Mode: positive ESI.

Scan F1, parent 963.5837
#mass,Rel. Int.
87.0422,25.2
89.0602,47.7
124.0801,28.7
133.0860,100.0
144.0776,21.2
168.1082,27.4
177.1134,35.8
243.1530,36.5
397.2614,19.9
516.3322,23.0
By mass alone: 89.0602 C4H9O2+. Often a marker: 89.0602 (polyethylene glycol unit); isomers are possible. Retention 4.6 min.

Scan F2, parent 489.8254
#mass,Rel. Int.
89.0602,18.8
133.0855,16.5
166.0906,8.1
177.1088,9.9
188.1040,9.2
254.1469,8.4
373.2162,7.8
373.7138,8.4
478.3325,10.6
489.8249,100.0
By mass alone: 89.0602 C4H9O2+. Often a marker: 89.0602 (polyethylene glycol unit); isomers are possible. Retention 7.4 min.

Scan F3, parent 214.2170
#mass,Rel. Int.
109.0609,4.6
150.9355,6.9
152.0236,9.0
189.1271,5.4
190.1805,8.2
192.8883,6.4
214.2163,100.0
Best ion formula, uncertain: C13H28NO+. This scan alone may not settle the call. Retention 5.9 min.

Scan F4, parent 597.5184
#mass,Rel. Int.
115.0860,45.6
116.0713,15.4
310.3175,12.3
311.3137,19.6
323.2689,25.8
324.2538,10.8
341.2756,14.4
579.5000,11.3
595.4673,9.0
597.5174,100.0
Best ion formula, uncertain: C35H69N2O5+. Retention 8.8 min.

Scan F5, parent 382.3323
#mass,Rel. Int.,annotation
86.0950,8.9,
109.0996,4.0,
115.0841,8.1,
118.0857,100.0,C5H12NO2+
119.0874,4.8,
121.1005,3.7,
132.1007,8.6,C6H14NO2+
336.3194,11.3,
364.2869,3.9,
382.3298,50.5,C23H44NO3+ (precursor)
Likely the lipid FA 18:1 amide of valine (C23H43NO3, [M+H]+). This scan alone may not settle the call. Confidence 0.70. Retention 7.5 min.

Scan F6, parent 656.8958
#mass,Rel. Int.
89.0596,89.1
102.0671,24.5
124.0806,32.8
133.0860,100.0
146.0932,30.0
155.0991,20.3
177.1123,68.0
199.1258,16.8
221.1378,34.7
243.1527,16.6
By mass alone: 89.0596 C4H9O2+. Often a marker: 89.0596 (polyethylene glycol unit); isomers are possible. Retention 4.6 min.

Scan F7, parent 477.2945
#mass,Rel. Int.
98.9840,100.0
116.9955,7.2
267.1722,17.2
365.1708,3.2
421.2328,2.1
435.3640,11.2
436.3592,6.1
Tentative formulas, best first: C22H47NaO7P+ (score 0.26, explains 74%). Retention 8.9 min.

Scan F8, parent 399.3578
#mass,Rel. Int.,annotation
296.2956,100.0,C19H38NO+
297.2975,22.4,
399.3572,12.3,C23H47N2O3+ (precursor)
[M+H]+ of C23H46N2O3; probably pendecamaine, CCCCCCCCCCCCCCCC(=O)NCCC[N+](C)(C)CC(=O)[O-] or a near isomer. Likely class: Carboxylic acids and derivatives. Confidence 0.80. Retention 6.1 min.
Candidates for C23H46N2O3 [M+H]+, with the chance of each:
80% pendecamaine, CCCCCCCCCCCCCCCC(=O)NCCC[N+](C)(C)CC(=O)[O-]
20% other

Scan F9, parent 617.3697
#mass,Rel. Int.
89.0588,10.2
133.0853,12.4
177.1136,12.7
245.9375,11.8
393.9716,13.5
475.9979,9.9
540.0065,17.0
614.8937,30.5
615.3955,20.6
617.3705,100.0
By mass alone: 89.0588 C4H9O2+. Often a marker: 89.0588 (polyethylene glycol unit); isomers are possible. Retention 6.3 min.

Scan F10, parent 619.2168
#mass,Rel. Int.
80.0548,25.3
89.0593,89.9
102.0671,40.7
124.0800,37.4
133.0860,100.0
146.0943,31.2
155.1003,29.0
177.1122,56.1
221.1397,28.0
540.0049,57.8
By mass alone: 89.0593 C4H9O2+. Often a marker: 89.0593 (polyethylene glycol unit); isomers are possible. Retention 4.6 min.

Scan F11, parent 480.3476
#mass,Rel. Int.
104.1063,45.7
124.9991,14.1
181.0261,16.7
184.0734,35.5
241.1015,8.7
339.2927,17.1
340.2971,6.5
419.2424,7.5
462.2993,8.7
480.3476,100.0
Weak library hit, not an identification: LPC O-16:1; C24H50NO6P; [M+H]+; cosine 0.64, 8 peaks. By mass alone: 104.1063 C5H14NO+. Often a marker: 104.1063 (choline); isomers are possible. Retention 6.1 min.

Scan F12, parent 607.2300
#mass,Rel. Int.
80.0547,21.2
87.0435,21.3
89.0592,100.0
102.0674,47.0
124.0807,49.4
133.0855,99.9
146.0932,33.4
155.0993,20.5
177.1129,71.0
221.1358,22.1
By mass alone: 89.0592 C4H9O2+, 87.0435 C4H7O2+. Often a marker: 89.0592 (polyethylene glycol unit); isomers are possible. Retention 4.6 min.

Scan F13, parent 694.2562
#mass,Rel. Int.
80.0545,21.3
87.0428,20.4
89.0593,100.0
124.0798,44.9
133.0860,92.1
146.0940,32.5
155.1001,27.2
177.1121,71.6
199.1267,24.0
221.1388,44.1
By mass alone: 89.0593 C4H9O2+. Often a marker: 89.0593 (polyethylene glycol unit); isomers are possible. Retention 4.6 min.

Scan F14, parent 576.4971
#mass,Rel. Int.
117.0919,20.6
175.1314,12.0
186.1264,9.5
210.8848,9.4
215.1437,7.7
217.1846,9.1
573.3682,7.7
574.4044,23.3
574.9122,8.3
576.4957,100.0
The ion is C34H67NNaO4+. This ion alone may not settle the call. Retention 9.0 min.

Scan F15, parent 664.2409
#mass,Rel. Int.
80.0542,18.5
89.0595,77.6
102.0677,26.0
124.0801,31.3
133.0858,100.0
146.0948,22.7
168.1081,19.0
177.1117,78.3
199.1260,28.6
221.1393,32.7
By mass alone: 89.0595 C4H9O2+. Often a marker: 89.0595 (polyethylene glycol unit); isomers are possible. Retention 4.6 min.

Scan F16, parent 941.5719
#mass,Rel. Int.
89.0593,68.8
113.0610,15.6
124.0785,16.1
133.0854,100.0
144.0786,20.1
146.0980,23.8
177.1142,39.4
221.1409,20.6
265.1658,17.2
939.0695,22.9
By mass alone: 89.0593 C4H9O2+. Often a marker: 89.0593 (polyethylene glycol unit); isomers are possible. Retention 4.6 min.

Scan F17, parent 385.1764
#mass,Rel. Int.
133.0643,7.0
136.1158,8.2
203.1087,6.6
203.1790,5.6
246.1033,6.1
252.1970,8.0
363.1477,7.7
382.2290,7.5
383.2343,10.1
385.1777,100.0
Best ion formula, uncertain: C21H25N2O5+. This scan alone may not settle the call. Retention 6.1 min.

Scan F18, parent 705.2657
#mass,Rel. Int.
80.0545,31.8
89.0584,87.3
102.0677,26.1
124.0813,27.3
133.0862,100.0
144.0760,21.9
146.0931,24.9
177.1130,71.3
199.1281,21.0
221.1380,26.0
By mass alone: 144.0760 C5H10N3O2+. Retention 4.6 min.

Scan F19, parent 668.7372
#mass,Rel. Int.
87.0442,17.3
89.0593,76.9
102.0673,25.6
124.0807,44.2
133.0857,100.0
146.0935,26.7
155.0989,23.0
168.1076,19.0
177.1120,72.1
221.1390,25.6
By mass alone: 89.0593 C4H9O2+, 87.0442 C4H7O2+. Often a marker: 89.0593 (polyethylene glycol unit); isomers are possible. Retention 4.6 min.

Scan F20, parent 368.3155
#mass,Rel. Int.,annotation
86.0951,11.0,
118.0870,20.5,C5H12NO2+
121.1020,9.0,
132.1023,100.0,C6H14NO2+
133.0962,7.3,
135.1158,8.4,C10H15+
215.1868,10.3,
219.2130,6.6,
322.3114,11.5,C21H40NO+
368.3173,50.3,C22H42NO3+ (precursor)
Tentatively the lipid FA 16:1 amide of leucine (C22H41NO3, [M+H]+). Confidence 0.58. Retention 7.2 min.

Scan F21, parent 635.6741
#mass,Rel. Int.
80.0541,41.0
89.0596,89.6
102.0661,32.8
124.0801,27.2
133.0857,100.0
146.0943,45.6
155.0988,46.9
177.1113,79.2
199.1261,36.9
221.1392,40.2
By mass alone: 89.0596 C4H9O2+. Often a marker: 89.0596 (polyethylene glycol unit); isomers are possible. Retention 4.6 min.

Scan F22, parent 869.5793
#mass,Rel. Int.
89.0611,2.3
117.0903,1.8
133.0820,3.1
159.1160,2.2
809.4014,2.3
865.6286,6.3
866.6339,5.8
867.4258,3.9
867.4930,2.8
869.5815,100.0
Best ion formula, uncertain: C42H86NaO16+. This ion alone may not settle the call. Retention 6.6 min.

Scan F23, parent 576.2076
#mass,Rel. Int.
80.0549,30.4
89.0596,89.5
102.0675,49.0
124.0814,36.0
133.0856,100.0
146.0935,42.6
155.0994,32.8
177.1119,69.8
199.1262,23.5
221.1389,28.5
By mass alone: 89.0596 C4H9O2+. Often a marker: 89.0596 (polyethylene glycol unit); isomers are possible. Retention 4.6 min.

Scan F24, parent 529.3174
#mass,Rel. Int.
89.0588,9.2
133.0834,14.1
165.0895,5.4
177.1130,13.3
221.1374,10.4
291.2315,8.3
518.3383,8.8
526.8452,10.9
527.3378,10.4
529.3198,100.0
By mass alone: 89.0588 C4H9O2+. Often a marker: 89.0588 (polyethylene glycol unit); isomers are possible. Retention 6.4 min.

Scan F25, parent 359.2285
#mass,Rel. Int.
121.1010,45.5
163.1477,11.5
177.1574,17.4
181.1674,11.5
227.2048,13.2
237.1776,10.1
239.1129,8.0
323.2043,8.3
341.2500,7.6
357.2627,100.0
By mass alone: 163.1477 C12H19+, 121.1010 C9H13+. Retention 5.8 min.

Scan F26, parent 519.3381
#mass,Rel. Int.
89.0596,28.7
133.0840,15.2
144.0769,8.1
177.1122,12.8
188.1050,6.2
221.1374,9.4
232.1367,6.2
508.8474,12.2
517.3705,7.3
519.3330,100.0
By mass alone: 89.0596 C4H9O2+. Often a marker: 89.0596 (polyethylene glycol unit); isomers are possible. Retention 6.8 min.

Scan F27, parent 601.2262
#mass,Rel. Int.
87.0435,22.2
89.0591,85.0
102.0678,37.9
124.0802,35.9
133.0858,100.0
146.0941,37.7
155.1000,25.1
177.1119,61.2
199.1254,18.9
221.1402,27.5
By mass alone: 89.0591 C4H9O2+, 87.0435 C4H7O2+. Often a marker: 89.0591 (polyethylene glycol unit); isomers are possible. Retention 4.6 min.

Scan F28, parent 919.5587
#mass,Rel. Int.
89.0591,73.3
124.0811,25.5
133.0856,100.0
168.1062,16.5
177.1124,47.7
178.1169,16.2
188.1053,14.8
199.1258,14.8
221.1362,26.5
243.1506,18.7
By mass alone: 89.0591 C4H9O2+. Often a marker: 89.0591 (polyethylene glycol unit); isomers are possible. Retention 4.5 min.

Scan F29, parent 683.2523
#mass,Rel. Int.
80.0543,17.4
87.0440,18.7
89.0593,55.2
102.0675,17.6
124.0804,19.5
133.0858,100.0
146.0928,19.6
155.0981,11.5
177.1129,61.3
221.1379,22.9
By mass alone: 89.0593 C4H9O2+, 87.0440 C4H7O2+. Often a marker: 89.0593 (polyethylene glycol unit); isomers are possible. Retention 4.6 min.

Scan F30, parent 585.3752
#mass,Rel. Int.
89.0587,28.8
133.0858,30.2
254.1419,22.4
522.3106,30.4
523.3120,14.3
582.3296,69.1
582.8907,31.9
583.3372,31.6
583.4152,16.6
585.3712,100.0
By mass alone: 89.0587 C4H9O2+. Often a marker: 89.0587 (polyethylene glycol unit); isomers are possible. Retention 6.8 min.

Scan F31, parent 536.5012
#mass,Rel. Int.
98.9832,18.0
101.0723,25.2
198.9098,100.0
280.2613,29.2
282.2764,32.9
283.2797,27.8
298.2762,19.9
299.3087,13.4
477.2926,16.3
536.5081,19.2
The ion is C34H66NO3+. This scan alone may not settle the call. Some main peaks are unassigned, so the spectrum may be mixed. Retention 8.9 min.

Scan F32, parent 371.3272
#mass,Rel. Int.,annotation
268.2637,100.0,C17H34NO+
269.2673,17.0,
371.3263,17.5,C21H43N2O3+ (precursor)
Best ion formula, uncertain: C21H43N2O3+. Confidence 0.77. Retention 5.4 min.

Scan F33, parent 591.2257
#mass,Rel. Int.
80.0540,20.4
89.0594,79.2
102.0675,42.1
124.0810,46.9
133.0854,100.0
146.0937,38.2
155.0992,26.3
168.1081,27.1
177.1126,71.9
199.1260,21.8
By mass alone: 89.0594 C4H9O2+. Often a marker: 89.0594 (polyethylene glycol unit); isomers are possible. Retention 4.6 min.

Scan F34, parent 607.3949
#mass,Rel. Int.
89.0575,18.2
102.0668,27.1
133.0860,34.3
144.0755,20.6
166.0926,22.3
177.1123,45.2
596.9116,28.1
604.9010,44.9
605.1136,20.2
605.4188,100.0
By mass alone: 144.0755 C5H10N3O2+. Retention 6.8 min.

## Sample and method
Species: Homo sapiens
Acquired on: maXis
Study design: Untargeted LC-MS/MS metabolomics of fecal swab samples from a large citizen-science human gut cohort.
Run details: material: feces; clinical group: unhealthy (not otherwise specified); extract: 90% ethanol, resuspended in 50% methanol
Data set: AmericanGut3K dataset
Keywords: Fecal
